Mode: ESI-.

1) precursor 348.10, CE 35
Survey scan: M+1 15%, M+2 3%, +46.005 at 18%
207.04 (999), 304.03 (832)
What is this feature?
Tentatively Ampicillin, CC1(C)SC2C(NC(=O)C(N)c3ccccc3)C(=O)N2C1C(=O)O or a related isomer (C16H19N3O4S, [M-H]-). This scan alone may not settle the call. RT = 1531 s.
Structure candidates for C16H19N3O4S [M-H]-, most likely first: Ampicillin, CC1(C)SC2C(NC(=O)C(N)c3ccccc3)C(=O)N2C1C(=O)O (0.56); CC1(C)SC2CN(NC(=O)Cc3ccccc3)C(=O)N2C1C(=O)O (0.06); Penicillin T, CC1(C)SC2C(NC(=O)Cc3ccc(N)cc3)C(=O)N2C1C(=O)O (0.06); cephradine, CC1=C(C(=O)O)N2C(=O)C(NC(=O)C(N)C3=CCC=CC3)C2SC1 (0.04); something else (0.28)

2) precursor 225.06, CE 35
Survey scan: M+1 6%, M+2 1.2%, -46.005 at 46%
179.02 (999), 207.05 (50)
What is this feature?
Best ion formula, uncertain: C7H13O8-. This scan alone may not settle the call. RT = 1531 s

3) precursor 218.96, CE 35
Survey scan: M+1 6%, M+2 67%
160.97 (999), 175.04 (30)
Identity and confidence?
Best ion formula, uncertain: C8H5Cl2O3-. RT = 1531 s

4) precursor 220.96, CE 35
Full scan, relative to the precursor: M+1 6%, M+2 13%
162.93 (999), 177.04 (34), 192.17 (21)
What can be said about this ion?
[M-H]- of C8H6Cl2O3; best candidate, uncertain: 2,4-Dichlorophenoxyacetic acid, O=C(O)COc1ccc(Cl)cc1Cl. What was isolated is the M+2 isotope of that ion. RT = 1536 s

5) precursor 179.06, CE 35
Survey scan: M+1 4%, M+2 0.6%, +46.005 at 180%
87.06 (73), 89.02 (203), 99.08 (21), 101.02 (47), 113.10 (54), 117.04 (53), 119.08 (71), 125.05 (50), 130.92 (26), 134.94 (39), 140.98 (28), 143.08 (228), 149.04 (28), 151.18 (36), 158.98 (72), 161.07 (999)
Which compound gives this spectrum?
Best ion formula, uncertain: C6H11O6-. This ion alone may not settle the call. RT = 1538 s

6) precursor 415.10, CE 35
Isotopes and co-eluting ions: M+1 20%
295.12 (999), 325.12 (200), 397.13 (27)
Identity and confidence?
Best ion formula, uncertain: C21H19O9-. This scan alone may not settle the call. RT = 1545 s

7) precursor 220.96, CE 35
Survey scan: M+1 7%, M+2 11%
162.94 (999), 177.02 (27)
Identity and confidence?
Best ion formula, uncertain: C8H5Cl2O3-. What was isolated is the M+2 isotope of that ion. RT = 1576 s

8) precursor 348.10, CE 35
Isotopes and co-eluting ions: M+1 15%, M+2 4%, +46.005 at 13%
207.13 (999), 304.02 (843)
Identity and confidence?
Best ion formula, uncertain: C16H18N3O4S-. This scan alone may not settle the call. RT = 1576 s

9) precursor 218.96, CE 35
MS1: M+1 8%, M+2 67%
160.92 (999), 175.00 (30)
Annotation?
The ion is C8H5Cl2O3-. This scan alone may not settle the call. RT = 1577 s

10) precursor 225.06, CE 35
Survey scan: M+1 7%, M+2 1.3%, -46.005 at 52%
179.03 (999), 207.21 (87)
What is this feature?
Best ion formula, uncertain: C7H13O8-. This scan alone may not settle the call. RT = 1579 s

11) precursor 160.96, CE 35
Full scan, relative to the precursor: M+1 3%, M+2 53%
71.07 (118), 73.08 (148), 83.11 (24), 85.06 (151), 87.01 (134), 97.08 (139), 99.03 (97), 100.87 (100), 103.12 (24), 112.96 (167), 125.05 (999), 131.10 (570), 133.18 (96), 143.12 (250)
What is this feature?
Best ion formula, uncertain: C6H3Cl2O-. Possibly formed in the source. RT = 1591 s

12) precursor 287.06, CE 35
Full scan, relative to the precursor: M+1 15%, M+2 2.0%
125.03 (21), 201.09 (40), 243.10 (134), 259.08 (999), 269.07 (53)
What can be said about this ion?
Best ion formula, uncertain: C15H11O6-. This scan alone may not settle the call. RT = 1612 s

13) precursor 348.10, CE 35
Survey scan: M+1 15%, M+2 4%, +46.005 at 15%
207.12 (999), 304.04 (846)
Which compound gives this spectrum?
Best ion formula, uncertain: C16H18N3O4S-. This scan alone may not settle the call. RT = 1620 s

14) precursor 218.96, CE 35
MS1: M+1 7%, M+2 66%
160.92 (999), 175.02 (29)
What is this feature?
Best ion formula, uncertain: C8H5Cl2O3-. RT = 1621 s

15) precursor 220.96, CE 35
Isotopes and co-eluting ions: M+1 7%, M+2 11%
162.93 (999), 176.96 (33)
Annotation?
The ion is C8H5Cl2O3-. What was isolated is the M+2 isotope of that ion. RT = 1621 s

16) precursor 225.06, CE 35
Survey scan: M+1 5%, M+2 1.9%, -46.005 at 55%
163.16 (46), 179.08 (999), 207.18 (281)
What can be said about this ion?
Best ion formula, uncertain: C7H13O8-. RT = 1628 s

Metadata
Listed for the study as a whole: Jatropha curcas, blank sample
MS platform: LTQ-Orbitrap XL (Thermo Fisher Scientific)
Sample metadata: tissue: fruit; dev stage: stage 1 (female flower-buds); organism: Jatropha curcas; isolate: KDRI2022_SE15_JC0001
Study: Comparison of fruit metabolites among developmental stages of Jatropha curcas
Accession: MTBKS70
